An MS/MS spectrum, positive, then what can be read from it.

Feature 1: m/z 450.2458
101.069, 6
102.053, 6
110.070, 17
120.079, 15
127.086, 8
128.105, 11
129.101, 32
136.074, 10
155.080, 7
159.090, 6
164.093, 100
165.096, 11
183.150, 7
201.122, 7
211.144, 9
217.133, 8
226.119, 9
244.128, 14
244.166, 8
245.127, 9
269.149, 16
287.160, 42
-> Small ions: 102.053 C4H8NO2+, 101.069 C4H9N2O+. No confident formula. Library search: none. RT 4.6 min.

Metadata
Organism: Xenorhabdus
Mass spectrometer: impact
Preparation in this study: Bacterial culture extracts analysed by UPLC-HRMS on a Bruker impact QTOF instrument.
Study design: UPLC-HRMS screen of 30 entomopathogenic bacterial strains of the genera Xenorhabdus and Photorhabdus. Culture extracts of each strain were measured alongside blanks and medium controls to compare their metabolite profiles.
Dataset: Xenorhabdus Photorhabdus GoetheUni
Keywords: Xenorhabdus, Photorhabus
Accession: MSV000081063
